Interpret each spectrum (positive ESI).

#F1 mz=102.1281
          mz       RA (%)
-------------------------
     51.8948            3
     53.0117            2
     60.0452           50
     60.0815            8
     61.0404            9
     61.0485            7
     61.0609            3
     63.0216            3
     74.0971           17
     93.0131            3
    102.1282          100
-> Ion C6H16N+, likely [M+H]+ of C6H15N; structure open. Elutes at 273 s.

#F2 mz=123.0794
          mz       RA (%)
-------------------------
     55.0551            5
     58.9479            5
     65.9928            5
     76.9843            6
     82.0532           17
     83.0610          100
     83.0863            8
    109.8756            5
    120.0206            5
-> Low-mass fragments fit 83.0863 C6H11+, 83.0610 C4H7N2+. Elutes at 325 s.

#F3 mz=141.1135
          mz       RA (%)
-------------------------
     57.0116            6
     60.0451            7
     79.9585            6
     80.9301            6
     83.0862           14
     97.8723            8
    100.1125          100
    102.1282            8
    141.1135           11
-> Low-mass fragments fit 102.1282 C6H16N+, 100.1125 C6H14N+, 83.0862 C6H11+. Elutes at 350 s.

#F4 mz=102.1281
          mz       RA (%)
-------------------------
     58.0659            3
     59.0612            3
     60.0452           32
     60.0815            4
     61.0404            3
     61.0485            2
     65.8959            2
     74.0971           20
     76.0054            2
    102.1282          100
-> The ion is C6H16N+. Elutes at 418 s.

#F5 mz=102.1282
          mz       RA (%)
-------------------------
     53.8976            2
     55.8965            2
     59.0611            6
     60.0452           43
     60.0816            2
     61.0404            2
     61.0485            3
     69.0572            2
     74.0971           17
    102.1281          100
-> The ion is C6H16N+. Elutes at 429 s.

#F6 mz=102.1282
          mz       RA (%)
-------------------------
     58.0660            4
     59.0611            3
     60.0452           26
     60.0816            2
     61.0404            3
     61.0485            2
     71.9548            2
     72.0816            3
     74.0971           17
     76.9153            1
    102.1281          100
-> The ion is C6H16N+. Elutes at 440 s.

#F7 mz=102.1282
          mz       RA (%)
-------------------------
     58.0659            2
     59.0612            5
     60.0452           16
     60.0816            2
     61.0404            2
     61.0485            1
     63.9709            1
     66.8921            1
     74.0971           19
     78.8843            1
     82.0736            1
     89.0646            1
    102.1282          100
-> Tentatively Triethylamine, CCN(CC)CC or a related isomer (C6H15N, [M+H]+). Elutes at 495 s.

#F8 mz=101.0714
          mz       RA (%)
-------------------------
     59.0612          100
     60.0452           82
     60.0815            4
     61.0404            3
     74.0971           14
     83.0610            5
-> Tentative composition C4H9N2O+. Estimated probability 0.88. Elutes at 498 s.
Assigned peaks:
  83.0610 = C4H7N2+ (H2O lost)
  60.0452 = C2H6NO+ (C2H3N lost)
  59.0612 = C2H7N2+ (C2H2O lost)

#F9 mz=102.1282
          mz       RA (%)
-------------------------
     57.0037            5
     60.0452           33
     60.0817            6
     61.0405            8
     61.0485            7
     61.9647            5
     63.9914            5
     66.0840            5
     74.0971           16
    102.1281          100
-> Tentative composition C6H16N+. The call may need more than this one scan. Elutes at 513 s.

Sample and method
Mass spectrometer: Q Exactive
Study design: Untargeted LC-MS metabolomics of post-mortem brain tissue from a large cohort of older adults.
Sample: material: standard mix; run type: standard
Study: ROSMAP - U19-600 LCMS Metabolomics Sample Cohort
